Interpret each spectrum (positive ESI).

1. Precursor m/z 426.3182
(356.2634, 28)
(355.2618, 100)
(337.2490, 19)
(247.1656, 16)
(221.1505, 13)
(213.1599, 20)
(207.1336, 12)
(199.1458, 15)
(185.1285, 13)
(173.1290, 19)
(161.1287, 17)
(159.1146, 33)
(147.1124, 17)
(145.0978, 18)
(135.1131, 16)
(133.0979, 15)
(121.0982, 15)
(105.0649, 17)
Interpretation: The ion is C24H44NO5+. A better scan would help confirm this. Some main peaks are unassigned, so the spectrum may be mixed. RT = 302 s

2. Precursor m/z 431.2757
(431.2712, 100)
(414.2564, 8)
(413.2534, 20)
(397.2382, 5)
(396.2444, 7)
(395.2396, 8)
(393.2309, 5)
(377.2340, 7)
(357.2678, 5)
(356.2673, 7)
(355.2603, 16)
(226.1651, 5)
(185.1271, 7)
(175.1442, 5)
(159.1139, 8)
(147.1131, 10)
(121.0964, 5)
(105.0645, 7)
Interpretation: Best ion formula, uncertain: C24H40NaO5+. RT = 303 s

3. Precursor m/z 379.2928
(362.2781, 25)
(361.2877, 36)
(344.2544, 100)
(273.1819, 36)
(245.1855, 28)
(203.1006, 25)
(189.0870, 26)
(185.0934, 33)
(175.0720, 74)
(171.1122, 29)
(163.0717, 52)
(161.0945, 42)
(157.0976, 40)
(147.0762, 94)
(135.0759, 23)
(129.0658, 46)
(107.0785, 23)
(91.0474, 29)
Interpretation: Best ion formula, uncertain: C22H39N2O3+. RT = 306 s

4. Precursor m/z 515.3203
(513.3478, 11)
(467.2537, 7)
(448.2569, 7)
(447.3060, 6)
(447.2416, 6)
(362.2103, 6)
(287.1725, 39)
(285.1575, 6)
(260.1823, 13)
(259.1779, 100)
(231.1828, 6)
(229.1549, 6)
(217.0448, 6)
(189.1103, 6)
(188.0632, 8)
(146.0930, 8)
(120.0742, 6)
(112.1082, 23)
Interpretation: Best ion formula, uncertain: C28H43N4O5+. RT = 307 s.
Peaks:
448.2569 C27H34N3O3+ (CH9NO2 lost)
287.1725 C17H23N2O2+
285.1575 C17H21N2O2+
259.1779 C16H23N2O+
231.1828 C15H23N2+
188.0632 C6H10N3O4+

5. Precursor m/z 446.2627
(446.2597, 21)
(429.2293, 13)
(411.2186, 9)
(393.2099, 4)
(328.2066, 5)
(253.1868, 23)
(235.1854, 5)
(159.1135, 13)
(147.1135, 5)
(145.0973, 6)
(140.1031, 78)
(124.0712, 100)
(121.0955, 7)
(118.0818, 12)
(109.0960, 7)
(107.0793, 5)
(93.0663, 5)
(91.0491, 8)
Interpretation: Low-mass fragments fit 121.0955 C4H13N2O2+, 107.0793 C3H11N2O2+. No confident formula. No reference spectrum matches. RT = 308 s

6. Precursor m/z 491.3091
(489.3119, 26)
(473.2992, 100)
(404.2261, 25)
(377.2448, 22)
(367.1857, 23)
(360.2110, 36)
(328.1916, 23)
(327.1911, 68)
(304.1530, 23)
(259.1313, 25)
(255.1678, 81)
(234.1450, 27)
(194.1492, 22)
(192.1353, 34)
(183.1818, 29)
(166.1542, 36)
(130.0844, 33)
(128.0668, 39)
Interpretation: Likely formula C27H42N2O6 ([M+H]+, ion C27H43N2O6+). A better scan would help confirm this. RT = 310 s.
Peaks:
404.2261 C22H32N2O5+•
377.2448 C26H33O2+ (CH10N2O4 lost)
360.2110 C21H30NO4+ (C6H13NO2 lost)
327.1911 C21H27O3+ (C6H16N2O3 lost)
304.1530 C17H22NO4+ (C10H21NO2 lost)
259.1313 C16H19O3+
255.1678 C13H23N2O3+
234.1450 C14H20NO2+
192.1353 C12H18NO+
130.0844 C6H12NO2+

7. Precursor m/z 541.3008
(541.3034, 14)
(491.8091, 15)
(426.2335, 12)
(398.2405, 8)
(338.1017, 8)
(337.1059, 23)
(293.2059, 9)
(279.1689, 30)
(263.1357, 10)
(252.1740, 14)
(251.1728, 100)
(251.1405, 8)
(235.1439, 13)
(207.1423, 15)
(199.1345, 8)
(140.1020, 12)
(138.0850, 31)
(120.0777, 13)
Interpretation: Best ion formula, uncertain: C29H41N4O6+. A better scan would help confirm this. RT = 311 s.
Peaks:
426.2335 C24H32N3O4+ (C5H9NO2 lost)
398.2405 C23H32N3O3+ (C6H9NO3 lost)
279.1689 C15H23N2O3+
263.1357 C14H19N2O3+
251.1728 C14H23N2O2+
251.1405 C18H19O+
235.1439 C18H19+
207.1423 C7H19N4O3+
138.0850 C3H12N3O3+

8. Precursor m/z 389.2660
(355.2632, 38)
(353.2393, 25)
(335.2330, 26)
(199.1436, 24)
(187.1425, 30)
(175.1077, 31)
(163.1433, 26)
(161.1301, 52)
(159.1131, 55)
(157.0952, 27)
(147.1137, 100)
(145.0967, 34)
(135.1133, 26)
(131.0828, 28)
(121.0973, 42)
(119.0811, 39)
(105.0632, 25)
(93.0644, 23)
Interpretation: The ion is C24H37O4+. Some main peaks are unassigned, so the spectrum may be mixed. RT = 312 s

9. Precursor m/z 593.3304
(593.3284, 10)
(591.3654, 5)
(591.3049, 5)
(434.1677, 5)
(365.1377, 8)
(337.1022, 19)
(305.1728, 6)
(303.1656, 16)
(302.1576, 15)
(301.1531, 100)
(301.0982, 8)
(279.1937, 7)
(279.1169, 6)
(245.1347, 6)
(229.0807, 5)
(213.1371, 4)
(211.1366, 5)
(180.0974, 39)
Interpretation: Likely formula C33H44N4O6 ([M+H]+, ion C33H45N4O6+). RT = 316 s.
Peaks:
593.3284 C33H45N4O6+ (precursor)
434.1677 C24H24N3O5+ (C9H21NO lost)
337.1022 C20H17O5+
303.1656 C17H23N2O3+
301.1531 C17H21N2O3+
301.0982 C24H13+
279.1937 C17H27O3+
245.1347 C12H21O5+
229.0807 C9H13N2O5+
213.1371 C14H17N2+
211.1366 C6H19N4O4+
Ranked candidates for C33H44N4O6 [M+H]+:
Urobilinogen, CCC1=C(C)C(Cc2[nH]c(Cc3[nH]c(CC4NC(=O)C(C)=C4CC)c(C)c3CCC(=O)O)c(CCC(=O)O)c2C)NC1=O: 34%
CCC1=C(C)C(Cc2[nH]c(Cc3[nH]c(C=C4NC(O)C(C)C4CC)c(C)c3CCC(=O)O)c(CCC(=O)O)c2C)=NC1=O: 5%
CCC1=C(C)C(Cc2[nH]c(Cc3[nH]c(C=C4NC(=O)C(C)C4CC)c(C)c3CCC(O)O)c(CCC(=O)O)c2C)=NC1=O: 4%
something else: 57%

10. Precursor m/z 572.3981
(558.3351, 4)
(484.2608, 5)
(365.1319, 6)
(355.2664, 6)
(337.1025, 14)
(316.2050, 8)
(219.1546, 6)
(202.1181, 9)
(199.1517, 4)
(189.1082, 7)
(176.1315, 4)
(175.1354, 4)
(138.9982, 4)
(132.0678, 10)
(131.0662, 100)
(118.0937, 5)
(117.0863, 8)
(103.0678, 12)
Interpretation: Best ion formula, uncertain: C27H58NO11+. The call may need more than this one scan. Some main peaks are unassigned, so the spectrum may be mixed. RT = 317 s

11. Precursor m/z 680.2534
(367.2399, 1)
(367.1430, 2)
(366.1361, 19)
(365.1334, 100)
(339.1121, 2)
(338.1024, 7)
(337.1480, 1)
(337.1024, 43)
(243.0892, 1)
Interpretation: Ranked ion formulas (unconfirmed): C32H42NO15+ (score 0.34, explains 96%). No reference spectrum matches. RT = 318 s

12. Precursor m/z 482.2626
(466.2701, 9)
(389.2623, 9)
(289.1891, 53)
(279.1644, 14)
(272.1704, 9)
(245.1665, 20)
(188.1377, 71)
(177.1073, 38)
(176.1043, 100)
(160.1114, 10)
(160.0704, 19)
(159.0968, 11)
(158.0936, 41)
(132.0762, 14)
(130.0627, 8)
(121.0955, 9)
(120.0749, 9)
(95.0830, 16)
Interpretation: Low-mass fragments fit 160.1114 C11H14N+, 121.0955 C4H13N2O2+. No confident formula. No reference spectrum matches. RT = 319 s

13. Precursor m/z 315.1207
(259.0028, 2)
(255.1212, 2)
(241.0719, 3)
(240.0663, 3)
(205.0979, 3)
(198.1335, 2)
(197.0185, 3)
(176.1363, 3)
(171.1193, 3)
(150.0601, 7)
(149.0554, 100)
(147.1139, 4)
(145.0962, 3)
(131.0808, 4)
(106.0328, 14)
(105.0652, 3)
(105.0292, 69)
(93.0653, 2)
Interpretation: Best ion formula, uncertain: C18H19O5+. A better scan would help confirm this. Some main peaks are unassigned, so the spectrum may be mixed. RT = 320 s

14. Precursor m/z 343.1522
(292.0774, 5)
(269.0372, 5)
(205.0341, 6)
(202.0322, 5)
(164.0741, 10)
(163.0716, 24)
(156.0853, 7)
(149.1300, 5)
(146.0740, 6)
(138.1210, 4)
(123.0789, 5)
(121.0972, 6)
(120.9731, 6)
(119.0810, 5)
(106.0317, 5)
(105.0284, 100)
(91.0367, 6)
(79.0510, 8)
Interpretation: The ion is C20H23O5+. Some main peaks are unassigned, so the spectrum may be mixed. RT = 320 s

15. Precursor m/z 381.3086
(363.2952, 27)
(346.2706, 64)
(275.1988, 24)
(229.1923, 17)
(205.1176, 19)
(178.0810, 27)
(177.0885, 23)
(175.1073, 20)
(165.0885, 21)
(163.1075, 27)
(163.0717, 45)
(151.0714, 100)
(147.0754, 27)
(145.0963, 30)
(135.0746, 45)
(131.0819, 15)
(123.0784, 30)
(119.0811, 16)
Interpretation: Best ion formula, uncertain: C22H41N2O3+. The call may need more than this one scan. RT = 323 s

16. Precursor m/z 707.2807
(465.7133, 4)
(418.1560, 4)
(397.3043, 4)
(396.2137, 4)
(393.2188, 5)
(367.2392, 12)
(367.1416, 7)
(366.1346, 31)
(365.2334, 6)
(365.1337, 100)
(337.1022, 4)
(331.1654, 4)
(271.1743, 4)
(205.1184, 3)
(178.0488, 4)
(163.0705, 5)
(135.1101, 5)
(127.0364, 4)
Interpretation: Tentatively Di(propylene glycol) dibenzoate, CC(COCC(C)OC(=O)c1ccccc1)OC(=O)c1ccccc1 or a related isomer (C20H22O5, [2M+Na]+). This ion alone may not settle the call. RT = 324 s.
Peaks:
163.0705 C8H12NaO2+

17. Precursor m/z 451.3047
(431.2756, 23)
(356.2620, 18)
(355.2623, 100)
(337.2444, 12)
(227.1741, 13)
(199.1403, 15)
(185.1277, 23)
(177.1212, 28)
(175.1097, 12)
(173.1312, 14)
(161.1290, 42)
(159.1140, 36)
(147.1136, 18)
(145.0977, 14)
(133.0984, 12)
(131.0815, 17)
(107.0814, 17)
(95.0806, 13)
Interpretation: The ion is C26H43O6+. A better scan would help confirm this. Some main peaks are unassigned, so the spectrum may be mixed. RT = 326 s

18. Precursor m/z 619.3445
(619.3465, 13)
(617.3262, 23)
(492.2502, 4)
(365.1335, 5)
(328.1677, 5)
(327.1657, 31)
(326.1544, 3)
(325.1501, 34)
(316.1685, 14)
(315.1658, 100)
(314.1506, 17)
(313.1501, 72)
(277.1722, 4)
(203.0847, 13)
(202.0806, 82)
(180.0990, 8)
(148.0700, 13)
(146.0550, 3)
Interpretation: [M+Na]+ of C33H48N4O6; best candidate, uncertain: Stercobilinogen, CCC1C(=O)NC(Cc2[nH]c(Cc3[nH]c(CC4NC(=O)C(C)C4CC)c(C)c3CCC(=O)O)c(CCC(=O)O)c2C)C1C. RT = 342 s.
Peaks:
619.3465 C33H48N4NaO6+ (precursor)
180.0990 C10H14NO2+
148.0700 C4H10N3O3+
Ranked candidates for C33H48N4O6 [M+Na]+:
Stercobilinogen, CCC1C(=O)NC(Cc2[nH]c(Cc3[nH]c(CC4NC(=O)C(C)C4CC)c(C)c3CCC(=O)O)c(CCC(=O)O)c2C)C1C: 68%
something else: 32%

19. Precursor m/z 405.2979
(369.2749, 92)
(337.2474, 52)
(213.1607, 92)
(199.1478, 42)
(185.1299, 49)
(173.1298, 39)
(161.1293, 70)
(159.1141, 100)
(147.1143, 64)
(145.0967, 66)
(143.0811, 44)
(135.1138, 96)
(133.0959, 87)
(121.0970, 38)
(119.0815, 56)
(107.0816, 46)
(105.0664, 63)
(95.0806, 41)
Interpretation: The ion is C25H41O4+. A better scan would help confirm this. Some main peaks are unassigned, so the spectrum may be mixed. RT = 345 s

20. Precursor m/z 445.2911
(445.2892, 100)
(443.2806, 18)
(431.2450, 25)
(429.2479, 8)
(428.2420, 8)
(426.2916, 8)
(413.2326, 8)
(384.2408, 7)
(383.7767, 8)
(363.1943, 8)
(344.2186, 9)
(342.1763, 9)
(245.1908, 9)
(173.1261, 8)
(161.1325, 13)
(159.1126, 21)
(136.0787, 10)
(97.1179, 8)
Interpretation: Best ion formula, uncertain: C25H42NaO5+. This ion alone may not settle the call. RT = 346 s

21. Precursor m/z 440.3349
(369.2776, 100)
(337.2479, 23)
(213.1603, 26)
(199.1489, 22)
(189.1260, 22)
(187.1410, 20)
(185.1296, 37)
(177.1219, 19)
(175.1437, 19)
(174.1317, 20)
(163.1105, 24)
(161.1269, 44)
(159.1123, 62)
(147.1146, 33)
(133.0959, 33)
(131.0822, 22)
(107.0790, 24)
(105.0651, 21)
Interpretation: Likely formula C25H42O5 ([M+NH4]+, ion C25H46NO5+). RT = 347 s

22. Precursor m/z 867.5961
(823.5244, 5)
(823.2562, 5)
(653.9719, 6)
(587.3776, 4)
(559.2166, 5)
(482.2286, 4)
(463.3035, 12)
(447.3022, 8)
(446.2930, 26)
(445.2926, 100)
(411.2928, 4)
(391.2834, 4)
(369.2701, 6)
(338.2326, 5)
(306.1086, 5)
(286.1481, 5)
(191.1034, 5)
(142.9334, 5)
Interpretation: Best ion formula, uncertain: C50H84NaO10+. RT = 347 s.
Peaks:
823.5244 C47H76NaO10+ (C3H8 lost)
463.3035 C27H43O6+
445.2926 C27H41O5+
411.2928 C20H43O8+
369.2701 C23H38NaO2+

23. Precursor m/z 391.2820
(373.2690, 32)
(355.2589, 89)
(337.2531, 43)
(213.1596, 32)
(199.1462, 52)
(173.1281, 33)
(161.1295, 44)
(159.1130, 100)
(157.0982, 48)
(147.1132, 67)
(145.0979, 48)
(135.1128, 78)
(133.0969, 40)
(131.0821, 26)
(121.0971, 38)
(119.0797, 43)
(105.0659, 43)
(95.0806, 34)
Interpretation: The ion is C24H39O4+. A better scan would help confirm this. Some main peaks are unassigned, so the spectrum may be mixed. RT = 349 s

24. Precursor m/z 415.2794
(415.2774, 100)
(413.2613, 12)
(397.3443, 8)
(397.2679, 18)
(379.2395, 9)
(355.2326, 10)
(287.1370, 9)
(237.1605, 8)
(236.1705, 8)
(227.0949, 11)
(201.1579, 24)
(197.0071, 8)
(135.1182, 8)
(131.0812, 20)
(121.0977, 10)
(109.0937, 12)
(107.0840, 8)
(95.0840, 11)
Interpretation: Best ion formula, uncertain: C24H40NaO4+. A better scan would help confirm this. RT = 351 s

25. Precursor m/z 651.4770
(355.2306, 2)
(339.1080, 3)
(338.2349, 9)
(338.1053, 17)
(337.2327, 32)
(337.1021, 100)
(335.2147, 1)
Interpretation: The ion is C36H68NaO8+. RT = 352 s

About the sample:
Organism: Mus musculus
Acquired on: maXis
Preparation in this study: Feces extracted overnight in 70:30 methanol-water, homogenized; C18 HPLC or UPLC with water-acetonitrile 0.1% formic acid gradient; Bruker maXis qTOF, positive-ion data-dependent MS/MS.
Run details: strain: C57BL/6NHsd; material: feces
Data set: Letrozole Treated Mice Fecal Metabolome
Accession: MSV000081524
